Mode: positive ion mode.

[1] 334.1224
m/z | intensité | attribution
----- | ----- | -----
70.0650 | 15 | C4H8N+
73.0105 | 37 | C3H5S+
90.0371 | 6 | C3H8NS+
98.0600 | 5 | C5H8NO+
100.0214 | 4 | 
115.0865 | 3 | 
131.0638 | 8 | C5H11N2S+
132.0478 | 35 | C5H10NOS+
146.0635 | 72 | C6H12NOS+ (C10H8N2O2 lost)
162.0552 | 12 | C9H8NO2+ (C7H12N2OS lost)
173.0746 | 14 | C7H13N2OS+ (C9H7NO2 lost)
203.0820 | 100 | C11H11N2O2+ (C5H9NOS lost)
334.1232 | 4 | C16H20N3O3S+ (precursor)
Likely formula C16H19N3O3S ([M+H]+, ion C16H20N3O3S+). Estimated probability 0.73. RT = 384 s

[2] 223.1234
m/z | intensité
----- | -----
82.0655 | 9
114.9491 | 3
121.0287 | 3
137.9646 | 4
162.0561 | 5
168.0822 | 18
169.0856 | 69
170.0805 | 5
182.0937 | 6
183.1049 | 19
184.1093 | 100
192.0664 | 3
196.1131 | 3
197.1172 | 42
Ion formula probably C15H15N2+. The call may need more than this one scan. Some main peaks are unassigned, so the spectrum may be mixed. RT = 384 s

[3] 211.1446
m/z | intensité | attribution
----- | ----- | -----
55.0542 | 16 | C4H7+ (C7H12N2O2 lost)
67.0541 | 17 | C5H7+ (C6H12N2O2 lost)
69.0698 | 9 | C5H9+ (C6H10N2O2 lost)
70.0651 | 100 | C4H8N+ (C7H11NO2 lost)
79.0541 | 15 | C6H7+ (C5H12N2O2 lost)
81.0698 | 10 | C6H9+ (C5H10N2O2 lost)
83.0491 | 25 | C5H7O+ (C6H12N2O lost)
86.0963 | 46 | C5H12N+ (C6H7NO2 lost)
93.0698 | 16 | C7H9+ (C4H10N2O2 lost)
95.0491 | 13 | C6H7O+ (C5H12N2O lost)
95.0855 | 33 | C7H11+ (C4H8N2O2 lost)
98.0600 | 25 | C5H8NO+ (C6H11NO lost)
138.1279 | 9 | C9H16N+ (C2H3NO2 lost)
211.1446 | 10 | C11H19N2O2+ (precursor)
[M+H]+ of C11H18N2O2; a weak lead is Cyclo(proline-leucine), CC(C)CC1NC(=O)C2CCCN2C1=O or something close to it. Class: Carboxylic acids and derivatives. Estimated probability 0.61. RT = 386 s.
Ranked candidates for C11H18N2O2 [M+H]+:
- 61% Cyclo(proline-leucine), CC(C)CC1NC(=O)C2CCCN2C1=O
- 39% something else

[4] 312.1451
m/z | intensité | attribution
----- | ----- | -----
60.0443 | 7 | C2H6NO+
62.0381 | 2 | 
70.0650 | 61 | C4H8N+
88.0392 | 100 | C3H6NO2+
88.0754 | 4 | 
98.0599 | 6 | C5H8NO+
99.0432 | 2 | 
116.0705 | 20 | C5H10NO2+ (C10H12O4 lost)
122.0600 | 4 | 
130.0863 | 39 | C6H12NO2+ (C9H10O4 lost)
167.0704 | 7 | C9H11O3+ (C6H11NO3 lost)
312.1454 | 9 | C15H22NO6+ (precursor)
Likely formula C15H21NO6 ([M+H]+, ion C15H22NO6+). Class: Carboxylic acids and derivatives. Estimated probability 0.79. RT = 386 s

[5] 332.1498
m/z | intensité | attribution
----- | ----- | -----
71.0492 | 7 | C4H7O+
113.0596 | 62 | C6H9O2+
134.0600 | 8 | C8H8NO+ (C10H14O4 lost)
148.1122 | 21 | C10H14N+ (C8H8O5 lost)
157.0662 | 5 | 
174.0910 | 8 | C11H12NO+ (C7H10O4 lost)
176.1074 | 97 | C11H14NO+ (C7H8O4 lost)
192.1021 | 10 | C11H14NO2+ (C7H8O3 lost)
202.0867 | 70 | C12H12NO2+ (C6H10O3 lost)
220.0976 | 100 | C12H14NO3+ (C6H8O2 lost)
244.0979 | 20 | 
246.0773 | 30 | 
288.1610 | 18 | 
332.1508 | 58 | C18H22NO5+ (precursor)
Likely formula C18H21NO5 ([M+H]+, ion C18H22NO5+). Estimated probability 0.86. RT = 388 s

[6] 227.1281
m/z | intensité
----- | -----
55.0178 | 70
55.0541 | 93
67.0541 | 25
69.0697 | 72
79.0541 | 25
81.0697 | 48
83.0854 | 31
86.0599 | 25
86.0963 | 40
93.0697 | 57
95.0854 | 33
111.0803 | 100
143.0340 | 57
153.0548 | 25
Neutral losses: C5H8O4 to 95.0854, C6H10O4 to 81.0697. Fragments with one fitting formula: 153.0548 C8H9O3+, 143.0340 C6H7O4+, 111.0803 C7H11O+, 95.0854 C7H11+, 93.0697 C7H9+, 86.0963 C5H12N+, 83.0854 C6H11+, 81.0697 C6H9+, 79.0541 C6H7+, 69.0697 C5H9+, 67.0541 C5H7+, 55.0541 C4H7+, 55.0178 C3H3O+. RT = 392 s

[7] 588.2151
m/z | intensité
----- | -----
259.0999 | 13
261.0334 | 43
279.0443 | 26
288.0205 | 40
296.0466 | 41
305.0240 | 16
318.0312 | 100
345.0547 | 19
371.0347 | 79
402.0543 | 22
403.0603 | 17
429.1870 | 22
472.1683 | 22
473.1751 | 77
No annotation. RT = 392 s

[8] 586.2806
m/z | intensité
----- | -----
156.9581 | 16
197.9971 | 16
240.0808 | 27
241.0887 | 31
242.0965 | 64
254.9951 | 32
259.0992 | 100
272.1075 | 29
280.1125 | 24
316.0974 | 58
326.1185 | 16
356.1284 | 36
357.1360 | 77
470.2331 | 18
Tentative formulas, best first: C27H44N3O9S+ (score 0.12, explains 96%). RT = 398 s

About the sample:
Organism or sample type: Streptomyces coelicolor
Mass spectrometer: Orbitrap ID-X
Preparation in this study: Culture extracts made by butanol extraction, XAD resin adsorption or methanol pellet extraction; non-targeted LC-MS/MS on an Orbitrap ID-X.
Run details: method: Orbitrap ID-X LC-MS/MS; extract: ethyl acetate
Project: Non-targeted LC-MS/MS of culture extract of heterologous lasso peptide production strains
